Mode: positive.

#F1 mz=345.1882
149.071 1
198.058 1
273.167 16 C12H26NaO5+ (C3H4O2 lost)
274.170 2
345.187 100 C15H30NaO7+ (precursor)
Tentative composition C15H30NaO7+. tR 5.1 min.

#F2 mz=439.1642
151.086 2
169.052 2
187.062 2
192.080 15 C14H10N+
207.091 100 C14H11N2+
208.094 7
235.097 18 C14H11N4+
339.159 3
375.135 7
377.126 2
[M+H]+ of C22H23ClN6O2; a weak lead is CC(O)CCc1nc(Cl)c(CO)n1Cc1ccc(-c2ccccc2-c2nn[nH]n2)cc1 or something close to it. tR 5.3 min.
Candidates for C22H23ClN6O2 [M+H]+, with the chance of each: CC(O)CCc1nc(Cl)c(CO)n1Cc1ccc(-c2ccccc2-c2nn[nH]n2)cc1: 41%; CCCC(O)c1nc(Cl)c(CO)n1Cc1ccc(-c2ccccc2-c2nn[nH]n2)cc1: 6%; none of these: 53%

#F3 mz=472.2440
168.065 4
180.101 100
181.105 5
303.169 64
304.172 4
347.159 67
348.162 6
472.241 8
Ranked ion formulas (unconfirmed): C25H34N3O6+ (85% of fragment height). The first would be C25H33N3O6 as [M+H]+. Assuming C25H34N3O6+: fragment formulas: 347.159 C18H23N2O5+, 303.169 C17H23N2O3+, 180.101 C10H14NO2+. tR 5.4 min.

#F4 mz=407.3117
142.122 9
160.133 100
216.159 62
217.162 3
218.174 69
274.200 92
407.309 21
Ranked ion formulas (unconfirmed): C20H43N2O6+ (96% of fragment height). Assuming C20H43N2O6+: fragment formulas: 274.200 C14H28NO4+, 218.174 C11H24NO3+, 216.159 C11H22NO3+, 160.133 C8H18NO2+, 142.122 C8H16NO+. tR 5.5 min.

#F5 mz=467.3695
142.122 4 C8H16NO+
156.076 3
160.132 17 C8H18NO2+
218.174 100 C11H24NO3+
219.178 2
276.216 92 C14H30NO4+
334.257 17 C17H36NO5+
467.367 16 C23H51N2O7+ (precursor)
Tentative composition C23H51N2O7+. tR 5.7 min.

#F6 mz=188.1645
57.070 8 C4H9+
62.060 55 C2H8NO+
127.111 26 C8H15O+ (C2H7NO lost)
128.143 13 C8H18N+ (C2H4O2 lost)
140.061 11
142.158 100 C9H20N+ (CH2O2 lost)
168.056 28
170.153 10 C10H20NO+ (H2O lost)
171.137 42 C10H19O2+ (NH3 lost)
188.164 51 C10H22NO2+ (precursor)
[M+H]+ of C10H21NO2; best candidate, uncertain: NAE 8:0, CCCCCCCC(=O)NCCO. tR 5.7 min.
Candidates for C10H21NO2 [M+H]+, with the chance of each: NAE 8:0, CCCCCCCC(=O)NCCO: 50%; 2-aminoethyl octanoate, CCCCCCCC(=O)OCCN (in silico): 3%; none of these: 47%

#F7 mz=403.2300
72.946 4
116.000 3
174.096 3
201.912 4
228.824 3
235.744 3
331.208 31 C15H32NaO6+ (C3H4O2 lost)
332.746 3
388.840 3
403.228 100 C18H36NaO8+ (precursor)
Tentative composition C18H36NaO8+. tR 5.8 min.

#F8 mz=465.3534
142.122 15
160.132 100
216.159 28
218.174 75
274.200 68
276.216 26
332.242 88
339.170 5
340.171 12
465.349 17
Ranked ion formulas (unconfirmed): C23H49N2O7+ (76% of fragment height). Assuming C23H49N2O7+: fragment formulas: 332.242 C17H34NO5+, 276.216 C14H30NO4+, 274.200 C14H28NO4+, 218.174 C11H24NO3+, 216.159 C11H22NO3+, 160.132 C8H18NO2+, 142.122 C8H16NO+. tR 5.9 min.

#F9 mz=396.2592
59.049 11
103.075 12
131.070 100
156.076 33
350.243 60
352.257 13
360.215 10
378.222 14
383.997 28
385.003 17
By mass alone: 156.076 C6H10N3O2+, 131.070 C6H11O3+, 103.075 C5H11O2+. tR 6.0 min.

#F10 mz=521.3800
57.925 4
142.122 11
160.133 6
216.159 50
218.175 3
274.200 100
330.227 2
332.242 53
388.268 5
Ranked ion formulas (unconfirmed): C26H53N2O8+ (95% of fragment height). Assuming C26H53N2O8+: assigned ions: 388.268 C20H38NO6+, 332.242 C17H34NO5+, 274.200 C14H28NO4+, 216.159 C11H22NO3+, 160.133 C8H18NO2+, 142.122 C8H16NO+. tR 6.1 min.

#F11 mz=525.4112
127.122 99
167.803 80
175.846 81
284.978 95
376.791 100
Tentative composition C26H57N2O8+. A better scan would help confirm this. tR 6.3 min.

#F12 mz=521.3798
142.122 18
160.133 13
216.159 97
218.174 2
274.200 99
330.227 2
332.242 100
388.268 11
Ranked ion formulas (unconfirmed): C26H53N2O8+ (94% of fragment height). Assuming C26H53N2O8+: fragments: 388.268 C20H38NO6+, 332.242 C17H34NO5+, 274.200 C14H28NO4+, 216.159 C11H22NO3+, 160.133 C8H18NO2+, 142.122 C8H16NO+. tR 6.3 min.

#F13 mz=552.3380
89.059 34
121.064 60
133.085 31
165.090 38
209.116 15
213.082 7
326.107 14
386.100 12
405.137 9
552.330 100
Ranked ion formulas (unconfirmed): C26H50NO11+ (50% of fragment height). Assuming C26H50NO11+: peaks explained: 326.107 C11H20NO10+, 209.116 C12H17O3+, 165.090 C10H13O2+, 133.085 C6H13O3+, 121.064 C8H9O+, 89.059 C4H9O2+. tR 6.3 min.

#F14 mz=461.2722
389.216 1
389.250 27 C18H38NaO7+ (C3H4O2 lost)
390.253 9
391.255 1
461.270 100 C21H42NaO9+ (precursor)
Likely formula C21H42O9 ([M+Na]+, ion C21H42NaO9+). tR 6.5 min.
Candidates for C21H42O9 [M+Na]+, with the chance of each: CC(O)COC(C)COC(C)COC(C)COC(C)COC(C)COCCC(=O)O: 24%; CC(O)COC(C)COC(C)COC(C)COC(C)COC(C)COC(C)C(=O)O (in silico): 11%; none of these: 65%

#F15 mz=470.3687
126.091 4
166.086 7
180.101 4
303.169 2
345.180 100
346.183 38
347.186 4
Composition C23H52NO8+; not identified further. A better scan would help confirm this. Much of the strong signal is not assigned to this ion. tR 6.5 min.

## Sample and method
Source given for the study: environmental samples
Acquired on: LTQ Orbitrap Elite
Study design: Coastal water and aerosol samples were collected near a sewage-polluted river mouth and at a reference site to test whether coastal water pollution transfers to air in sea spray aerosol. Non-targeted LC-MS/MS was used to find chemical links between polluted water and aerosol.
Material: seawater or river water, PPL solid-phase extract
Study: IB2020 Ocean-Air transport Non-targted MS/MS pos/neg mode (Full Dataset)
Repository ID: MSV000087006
